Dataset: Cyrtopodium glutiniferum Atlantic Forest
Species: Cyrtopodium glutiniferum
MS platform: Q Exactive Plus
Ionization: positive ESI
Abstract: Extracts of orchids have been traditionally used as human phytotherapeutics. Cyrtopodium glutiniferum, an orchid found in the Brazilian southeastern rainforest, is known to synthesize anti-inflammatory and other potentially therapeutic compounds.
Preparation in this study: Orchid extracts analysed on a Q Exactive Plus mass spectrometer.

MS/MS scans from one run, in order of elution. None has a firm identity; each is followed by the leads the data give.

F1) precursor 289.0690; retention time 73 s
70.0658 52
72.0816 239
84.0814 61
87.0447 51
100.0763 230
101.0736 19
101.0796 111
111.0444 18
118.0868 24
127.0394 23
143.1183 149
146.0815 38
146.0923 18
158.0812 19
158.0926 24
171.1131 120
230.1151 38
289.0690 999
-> Low-mass fragments fit 127.0394 C6H7O3+, 118.0868 C5H12NO2+, 111.0444 C6H7O2+, 100.0763 C5H10NO+, 87.0447 C4H7O2+, 84.0814 C5H10N+, 72.0816 C4H10N+, 70.0658 C4H8N+. Possible markers: 84.0814 (lysine or pipecolate immonium), 70.0658 (proline immonium).

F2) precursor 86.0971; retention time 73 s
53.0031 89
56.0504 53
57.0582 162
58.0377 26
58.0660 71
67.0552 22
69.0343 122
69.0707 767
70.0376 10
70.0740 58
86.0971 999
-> Mass differences fit NH3 to 69.0707. Low-mass fragments fit 69.0707 C5H9+.

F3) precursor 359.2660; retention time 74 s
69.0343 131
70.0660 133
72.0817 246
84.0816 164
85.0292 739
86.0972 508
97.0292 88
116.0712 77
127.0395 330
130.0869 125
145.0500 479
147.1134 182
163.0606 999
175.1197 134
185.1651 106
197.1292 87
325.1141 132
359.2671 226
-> Low-mass fragments fit 147.1134 C6H15N2O2+, 130.0869 C6H12NO2+, 127.0395 C6H7O3+, 116.0712 C5H10NO2+, 97.0292 C5H5O2+, 86.0972 C5H12N+, 85.0292 C4H5O2+, 84.0816 C5H10N+, 72.0817 C4H10N+, 70.0660 C4H8N+, 69.0343 C4H5O+. Possible markers: 86.0972 (leucine or isoleucine immonium), 84.0816 (lysine or pipecolate immonium).

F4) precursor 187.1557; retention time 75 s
69.0343 190 C4H5O+
72.0816 112 C4H10N+
81.0343 269 C5H5O+
84.0452 781 C4H6NO+
85.0292 342
96.0815 250 C6H10N+ (C2H9N3O lost)
100.0764 473 C5H10NO+ (C3H9N3 lost)
113.1079 116 C6H13N2+ (C2H6N2O lost)
114.0919 679 C6H12NO+ (C2H7N3 lost)
124.0762 257
127.0394 178
129.1028 85 C6H13N2O+ (C2H6N2 lost)
131.1183 178 C6H15N2O+ (C2H4N2 lost)
142.0866 214
142.1231 112
156.1135 119 C7H14N3O+ (CH5N lost)
170.0817 999
187.1561 442 C8H19N4O+ precursor
-> Tentative composition C8H19N4O+. The call may need more than this one scan. Confidence 0.83.

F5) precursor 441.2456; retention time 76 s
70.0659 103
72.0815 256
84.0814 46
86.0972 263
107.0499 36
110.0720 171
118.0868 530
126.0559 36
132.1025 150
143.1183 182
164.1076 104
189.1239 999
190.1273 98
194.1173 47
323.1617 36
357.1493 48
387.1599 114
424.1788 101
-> Candidate ion formulas, none certain: C18H37N2O10+ (72% of fragment height). Low-mass fragments fit 164.1076 C10H14NO+, 143.1183 C7H15N2O+, 132.1025 C6H14NO2+, 118.0868 C5H12NO2+, 110.0720 C5H8N3+, 86.0972 C5H12N+, 72.0815 C4H10N+, 70.0659 C4H8N+. Possible markers: 110.0720 (histidine immonium), 86.0972 (leucine or isoleucine immonium).

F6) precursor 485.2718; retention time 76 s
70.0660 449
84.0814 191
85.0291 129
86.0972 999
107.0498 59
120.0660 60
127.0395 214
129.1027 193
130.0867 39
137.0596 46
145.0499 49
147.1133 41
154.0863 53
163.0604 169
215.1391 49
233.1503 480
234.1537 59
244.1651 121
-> Low-mass fragments fit 129.1027 C6H13N2O+, 127.0395 C6H7O3+, 120.0660 C4H10NO3+, 107.0498 C7H7O+, 86.0972 C5H12N+, 85.0291 C4H5O2+, 84.0814 C5H10N+, 70.0660 C4H8N+. Possible markers: 86.0972 (leucine or isoleucine immonium), 84.0814 (lysine or pipecolate immonium), 70.0660 (proline immonium).

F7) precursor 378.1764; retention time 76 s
70.0659 193
84.0815 266
85.0290 155 C4H5O2+
92.0502 262
107.0498 999 C7H7O+
108.0445 120
110.0608 496
110.0719 115
126.0552 234
128.0711 179
137.0601 993 C8H9O2+
154.0867 114 C8H12NO2+
181.0871 235 C10H13O3+
248.0812 103
272.0876 107
272.1138 679 C12H18NO6+
273.1169 139
295.1657 143
-> Tentative composition C16H28NO9+. Confidence 0.76.

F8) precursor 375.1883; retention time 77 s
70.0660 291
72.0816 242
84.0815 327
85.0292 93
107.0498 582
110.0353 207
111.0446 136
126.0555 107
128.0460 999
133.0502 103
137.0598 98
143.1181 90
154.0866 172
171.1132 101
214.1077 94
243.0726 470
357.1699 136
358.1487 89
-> Low-mass fragments fit 154.0866 C8H12NO2+, 133.0502 C5H9O4+, 126.0555 C6H8NO2+, 111.0446 C6H7O2+, 110.0353 C4H4N3O+, 107.0498 C7H7O+, 85.0292 C4H5O2+, 84.0815 C5H10N+, 72.0816 C4H10N+, 70.0660 C4H8N+. Possible markers: 84.0815 (lysine or pipecolate immonium), 70.0660 (proline immonium).

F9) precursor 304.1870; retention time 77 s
70.0659 71 C4H8N+
72.0816 213 C4H10N+
84.0815 33
107.0498 999 C7H7O+
110.0607 57 C6H8NO+
136.0762 36
140.0713 36
152.0711 91 C8H10NO2+
154.0864 41 C8H12NO2+
163.0869 235 C9H11N2O+
164.0714 36
170.0815 89 C8H12NO3+
171.1499 53 C9H19N2O+
181.0976 135
182.0817 518
199.1082 354 C9H15N2O3+
199.1446 59 C10H19N2O2+
286.1299 53
-> Tentative composition C13H26N3O5+. Another ion of the same compound would help confirm this. Confidence 0.57.

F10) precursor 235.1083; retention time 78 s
72.0816 229 C4H10N+
83.0611 253 C4H7N2+
85.0293 61 C4H5O2+
86.0972 135
89.1081 76
107.0498 681 C7H7O+
108.0529 66
120.0814 586 C8H10N+
129.0664 999 C5H9N2O2+
130.0704 79
189.1030 49 C11H13N2O+ (CH2O2 lost)
190.1450 50
200.1285 103
217.0953 78
218.0949 127
218.1393 612
219.1501 101
235.1081 551 C12H15N2O3+ precursor
-> The ion is C12H15N2O3+. A better scan would help confirm this. Confidence 0.97.

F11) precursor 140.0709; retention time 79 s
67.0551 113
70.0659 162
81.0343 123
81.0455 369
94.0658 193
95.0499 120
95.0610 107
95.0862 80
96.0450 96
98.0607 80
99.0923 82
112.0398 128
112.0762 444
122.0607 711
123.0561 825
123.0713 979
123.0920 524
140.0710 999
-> The ion is C7H10NO2+.

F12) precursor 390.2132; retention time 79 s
91.0548 12
93.0705 23
103.0547 14
121.0652 999 C8H9O+
122.0684 104
138.0915 435 C8H12NO+
139.0949 47
-> Tentative composition C17H29N5NaO4+. Another ion of the same compound would help confirm this. Confidence 0.62.

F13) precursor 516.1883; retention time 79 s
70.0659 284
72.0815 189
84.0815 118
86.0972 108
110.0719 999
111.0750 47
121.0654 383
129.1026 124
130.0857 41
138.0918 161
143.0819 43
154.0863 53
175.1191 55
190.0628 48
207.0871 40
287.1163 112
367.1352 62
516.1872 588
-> Low-mass fragments fit 138.0918 C8H12NO+, 129.1026 C6H13N2O+, 121.0654 C8H9O+, 110.0719 C5H8N3+, 86.0972 C5H12N+, 84.0815 C5H10N+, 72.0815 C4H10N+, 70.0659 C4H8N+. Possible markers: 110.0719 (histidine immonium), 70.0659 (proline immonium).

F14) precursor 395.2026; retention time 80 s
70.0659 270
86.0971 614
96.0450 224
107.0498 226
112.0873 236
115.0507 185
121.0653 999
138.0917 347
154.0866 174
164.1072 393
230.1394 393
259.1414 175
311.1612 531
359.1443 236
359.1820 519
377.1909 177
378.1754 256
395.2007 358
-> Candidate ion formulas, none certain: C16H31N2O9+ (63% of fragment height). Top candidate: [M+H]+ of C16H30N2O9. If C16H31N2O9+: fragments: 311.1612 C15H23N2O5+, 230.1394 C11H20NO4+, 164.1072 C10H14NO+, 154.0866 C8H12NO2+, 138.0917 C8H12NO+, 121.0653 C8H9O+, 115.0507 C4H7N2O2+, 107.0498 C7H7O+, 96.0450 C5H6NO+, 86.0971 C5H12N+, 70.0659 C4H8N+. Mass differences fit 2 H2O to 359.1820.

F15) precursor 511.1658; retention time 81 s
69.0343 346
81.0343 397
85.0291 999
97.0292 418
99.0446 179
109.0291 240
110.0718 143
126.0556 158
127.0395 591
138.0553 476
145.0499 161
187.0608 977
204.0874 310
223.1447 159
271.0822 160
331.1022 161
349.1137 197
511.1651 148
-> Candidate ion formulas, none certain: C25H27N4O6S+ (97% of fragment height). Mass differences fit C6H10O5 to 349.1137, C6H12O6 to 331.1022, C12H20O10 to 187.0608. Low-mass fragments fit 138.0553 C7H8NO2+, 127.0395 C6H7O3+, 126.0556 C6H8NO2+, 110.0718 C5H8N3+, 109.0291 C6H5O2+, 99.0446 C5H7O2+, 97.0292 C5H5O2+, 85.0291 C4H5O2+, 81.0343 C5H5O+, 69.0343 C4H5O+.

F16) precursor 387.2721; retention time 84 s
60.0565 84
70.0660 136 C4H8N+
72.0816 292 C4H10N+
86.0972 491 C5H12N+
112.0875 38 C5H10N3+
115.0875 41 C5H11N2O+
116.0712 110 C5H10NO2+
121.0653 279 C8H9O+
130.0980 42 C5H12N3O+
138.0918 140 C8H12NO+
156.1136 50 C7H14N3O+
158.0927 80 C6H12N3O2+
175.1195 347 C6H15N4O2+
176.1232 28
185.1654 156 C10H21N2O+
213.1608 28 C11H21N2O2+
271.1775 46 C12H23N4O3+
387.2725 999 C17H35N6O4+ precursor
-> Tentatively VIR, CCC(C)C(NC(=O)C(N)C(C)C)C(=O)NC(CCCN=C(N)N)C(=O)O or a related isomer (C17H34N6O4, [M+H]+). Likely class: Polypeptides. Confidence 0.52.
Possible structures for C17H34N6O4 [M+H]+ (probability): VIR, CCC(C)C(NC(=O)C(N)C(C)C)C(=O)NC(CCCN=C(N)N)C(=O)O (0.18); valylleucylarginine, CC(C)CC(NC(=O)C(N)C(C)C)C(=O)NC(CCCN=C(N)N)C(=O)O (0.10); none of these (0.72)

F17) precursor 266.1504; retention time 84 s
72.0816 65 C4H10N+
87.0448 65 C4H7O2+
98.0606 64 C5H8NO+
116.0710 37 C5H10NO2+
150.0554 307 C8H8NO2+
151.1234 251 C9H15N2+
166.0616 82 C7H8N3O2+
177.1389 133 C11H17N2+ (C2H3NO3 lost)
204.1502 115 C12H18N3+ (CH2O3 lost)
220.1450 169 C12H18N3O+ (CH2O2 lost)
221.1286 46
222.1606 98 C12H20N3O+ (CO2 lost)
230.1035 38
248.1135 217
248.1400 253 C13H18N3O2+ (H2O lost)
249.1235 473
250.1260 79
266.1507 999 C13H20N3O3+ precursor
-> The ion is C13H20N3O3+. Confidence 0.99.

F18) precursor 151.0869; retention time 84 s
79.0550 120 C6H7+ (C2H4N2O lost)
89.0604 99
91.0550 62 C7H7+ (CH4N2O lost)
96.0816 46 C6H10N+ (C2HNO lost)
105.0705 222
106.0656 61 C7H8N+ (CH3NO lost)
106.0738 38
107.0498 204 C7H7O+ (CH4N2 lost)
109.0652 30 C7H9O+ (CH2N2 lost)
110.0356 50
110.0605 46 C6H8NO+ (C2H3N lost)
123.0558 159 C6H7N2O+ (C2H4 lost)
124.0762 176 C7H10NO+ (HCN lost)
128.0460 46
133.0655 62
134.0605 211 C8H8NO+ (NH3 lost)
135.0304 35
151.0870 999 C8H11N2O+ precursor
-> The ion is C8H11N2O+. Confidence 0.98.

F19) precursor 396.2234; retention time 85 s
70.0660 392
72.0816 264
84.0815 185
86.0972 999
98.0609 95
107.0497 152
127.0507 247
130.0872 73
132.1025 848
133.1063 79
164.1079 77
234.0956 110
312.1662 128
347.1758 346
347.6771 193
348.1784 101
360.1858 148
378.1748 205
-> Candidate ion formulas, none certain: C17H34NO9+ (57% of fragment height). If C17H34NO9+: fragment formulas: 312.1662 C12H26NO8+, 164.1079 C10H14NO+, 107.0497 C7H7O+.

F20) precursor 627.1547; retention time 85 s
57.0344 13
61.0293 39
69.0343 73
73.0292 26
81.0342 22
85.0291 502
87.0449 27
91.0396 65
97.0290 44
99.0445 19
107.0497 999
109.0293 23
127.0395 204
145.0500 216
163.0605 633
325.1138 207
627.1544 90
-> Candidate ion formulas, none certain: C25H32NaO17+ (94% of fragment height); C27H31O17+ (94% of fragment height); C20H36O20P+ (94% of fragment height). Low-mass fragments fit 127.0395 C6H7O3+, 107.0497 C7H7O+, 91.0396 C3H7O3+, 85.0291 C4H5O2+, 69.0343 C4H5O+.

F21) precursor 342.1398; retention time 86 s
70.0660 562
84.0815 917
85.0292 612 C4H5O2+
107.0497 410 C7H7O+
127.0395 281 C6H7O3+
137.0601 346 C8H9O2+
145.0499 282 C6H9O4+
150.0554 197 C8H8NO2+
152.0711 227 C8H10NO2+
163.0606 528 C6H11O5+
202.0869 502
219.1134 697
244.0972 185
261.1239 218
265.1188 999
307.1299 407
324.1472 191
325.1417 475
-> Tentative composition C12H24NO10+. The call may need more than this one scan. Confidence 0.55.

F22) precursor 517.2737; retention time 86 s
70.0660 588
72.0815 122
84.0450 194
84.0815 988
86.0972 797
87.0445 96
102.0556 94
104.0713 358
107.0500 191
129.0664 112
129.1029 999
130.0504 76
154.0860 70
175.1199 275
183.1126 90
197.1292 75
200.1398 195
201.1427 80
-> Low-mass fragments fit 130.0504 C5H8NO3+, 129.1029 C6H13N2O+, 129.0664 C5H9N2O2+, 107.0500 C7H7O+, 104.0713 C4H10NO2+, 102.0556 C4H8NO2+, 87.0445 C4H7O2+, 86.0972 C5H12N+, 84.0815 C5H10N+, 84.0450 C4H6NO+, 72.0815 C4H10N+, 70.0660 C4H8N+. Possible markers: 86.0972 (leucine or isoleucine immonium), 84.0815 (lysine or pipecolate immonium), 84.0450 (glutamate or glutamine fragment).

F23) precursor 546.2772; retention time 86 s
69.0344 217 C4H5O+
72.0813 106 C4H10N+
81.0341 165 C5H5O+
84.0813 161 C5H10N+
85.0292 784 C4H5O2+
86.0971 777 C5H12N+
97.0291 220 C5H5O2+
99.0445 110 C5H7O2+
109.0289 358 C6H5O2+
127.0394 458 C6H7O3+
129.1025 245
132.1025 564 C6H14NO2+
145.0499 323 C6H9O4+
163.0605 411 C6H11O5+
187.0605 999 C8H11O5+
188.0637 132
205.0711 709 C8H13O6+
349.1132 124
-> Likely formula C11H20O7 ([2M+NH4]+, ion C22H44NO14+). Another ion of the same compound would help confirm this. Confidence 0.78.

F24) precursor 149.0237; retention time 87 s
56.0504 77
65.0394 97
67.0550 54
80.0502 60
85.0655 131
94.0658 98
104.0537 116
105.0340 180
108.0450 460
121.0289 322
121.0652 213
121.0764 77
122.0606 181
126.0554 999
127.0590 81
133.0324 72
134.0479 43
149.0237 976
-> Tentative composition C8H5O3+. Possibly formed in the source.

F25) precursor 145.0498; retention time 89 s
61.0293 142 C2H5O2+ (C4H4O2 lost)
69.0343 471 C4H5O+ (C2H4O3 lost)
81.0343 205 C5H5O+ (CH2O2 + H2O lost)
82.0659 119
83.0498 121 C5H7O+ (CH2O3 lost)
85.0292 999 C4H5O2+ (C2H4O2 lost)
86.0607 443
87.0449 120 C4H7O2+ (C2H2O2 lost)
97.0291 261 C5H5O2+ (CH4O2 lost)
98.0606 147
99.0447 243 C5H7O2+ (CH2O2 lost)
99.0641 338
100.0764 153
100.1128 452
127.0394 135 C6H7O3+ (H2O lost)
128.0170 118
128.0713 191
145.0501 161 C6H9O4+ precursor
-> The ion is C6H9O4+. A better scan would help confirm this. Confidence 0.97.
